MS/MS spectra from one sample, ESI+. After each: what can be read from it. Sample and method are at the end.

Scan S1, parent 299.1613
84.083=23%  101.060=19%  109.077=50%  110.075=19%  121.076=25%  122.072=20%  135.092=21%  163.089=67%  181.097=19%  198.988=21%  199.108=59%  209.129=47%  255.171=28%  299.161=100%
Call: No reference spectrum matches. No formula scored well. Neutral losses: CO2 to 255.171. Low-mass fragments fit 135.092 C8H11N2+, 122.072 C6H8N3+, 109.077 C6H9N2+. RT = 0.3 min

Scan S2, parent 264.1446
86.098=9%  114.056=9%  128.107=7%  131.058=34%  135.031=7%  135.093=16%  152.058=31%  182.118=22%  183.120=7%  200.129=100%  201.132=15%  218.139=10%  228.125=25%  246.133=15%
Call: Best ion formula, uncertain: C11H22NO6+. This scan alone may not settle the call. Estimated probability 0.78. RT = 0.4 min.
Peak formulas, by exact mass: 218.139: C10H20NO4+; 200.129: C10H18NO3+; 182.118: C10H16NO2+; 128.107: C7H14NO+; 114.056: C5H8NO2+

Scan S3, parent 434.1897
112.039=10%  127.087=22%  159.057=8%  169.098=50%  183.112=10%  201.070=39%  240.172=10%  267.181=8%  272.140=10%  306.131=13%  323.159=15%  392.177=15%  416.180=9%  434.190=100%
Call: Likely formula C17H31N5O4S2 ([M+H]+, ion C17H32N5O4S2+). Estimated probability 0.83. RT = 0.4 min.
Peak formulas, by exact mass: 434.190: C17H32N5O4S2+ (precursor); 416.180: C17H30N5O3S2+; 323.159: C12H27N4O2S2+; 306.131: C12H24N3O2S2+; 240.172: C12H22N3O2+; 183.112: C7H13N5O+•; 169.098: C8H13N2O2+; 127.087: C6H11N2O+; 112.039: C5H6NO2+

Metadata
Source: Mus musculus
Instrument: maXis
Genotype: ChAT-Cre
Time: post-injection day 5
Method: C18 UHPLC maXis positive
Extract: 50% methanol
Material: fecal pellet
Treatment: control (no stimulation)
Latitude and longitude as deposited: 34.15 N, 118.14 W
Title: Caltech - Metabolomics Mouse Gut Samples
